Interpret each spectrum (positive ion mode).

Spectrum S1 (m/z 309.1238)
69.0707 13 C5H9+
70.0659 12 C4H8N+
81.0707 7 C6H9+
85.0291 17 C4H5O2+
86.0608 49 C4H8NO+
86.0970 42
87.0560 17 C3H7N2O+
91.0549 18 C7H7+
94.0658 8 C6H8N+
107.0497 48 C7H7O+
111.0445 23 C6H7O2+
122.0606 100 C7H8NO+
123.0446 18 C7H7O2+
128.0474 7
133.0614 36 C4H9N2O3+
139.0395 45 C7H7O3+
140.0713 6 C7H10NO2+
141.0546 12 C7H9O3+
157.0770 16 C10H9N2+
161.0606 7 C10H9O2+
169.0500 20
173.0716 12 C10H9N2O+
175.0877 37 C10H11N2O+
178.1229 76
181.0499 7
195.1500 28
197.0930 18
203.0826 29 C11H11N2O2+
217.0494 8
249.0741 8
259.0607 7
291.1351 13
292.1197 18
292.1644 7
293.1504 7
294.0902 23
Annotation: Tentative composition C18H17N2O3+. This ion alone may not settle the call. Eluted at 450 s.

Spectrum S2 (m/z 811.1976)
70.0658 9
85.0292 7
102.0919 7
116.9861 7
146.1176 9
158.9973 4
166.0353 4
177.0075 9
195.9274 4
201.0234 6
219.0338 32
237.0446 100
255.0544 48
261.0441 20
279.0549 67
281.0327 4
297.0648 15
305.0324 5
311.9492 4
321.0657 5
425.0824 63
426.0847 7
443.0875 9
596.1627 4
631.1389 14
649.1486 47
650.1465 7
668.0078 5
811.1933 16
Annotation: Fragments with one fitting formula: 102.0919 C5H12NO+, 85.0292 C4H5O2+, 70.0658 C4H8N+. Eluted at 452 s.

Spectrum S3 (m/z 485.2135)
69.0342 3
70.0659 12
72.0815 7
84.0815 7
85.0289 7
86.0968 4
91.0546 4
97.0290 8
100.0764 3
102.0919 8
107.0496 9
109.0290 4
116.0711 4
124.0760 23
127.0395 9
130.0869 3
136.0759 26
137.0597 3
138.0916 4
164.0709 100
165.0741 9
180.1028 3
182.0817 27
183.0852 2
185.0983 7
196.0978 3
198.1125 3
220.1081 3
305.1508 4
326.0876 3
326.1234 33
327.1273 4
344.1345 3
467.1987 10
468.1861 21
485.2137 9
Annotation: Fragments with one fitting formula: 136.0759 C8H10NO+, 127.0395 C6H7O3+, 124.0760 C7H10NO+, 107.0496 C7H7O+, 102.0919 C5H12NO+, 97.0290 C5H5O2+, 85.0289 C4H5O2+, 84.0815 C5H10N+, 72.0815 C4H10N+, 70.0659 C4H8N+. Often a marker: 136.0759 (tyrosine immonium); isomers are possible. Eluted at 454 s.

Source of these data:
Sample origin: Cyrtopodium glutiniferum
Acquired on: Q Exactive Plus
Preparation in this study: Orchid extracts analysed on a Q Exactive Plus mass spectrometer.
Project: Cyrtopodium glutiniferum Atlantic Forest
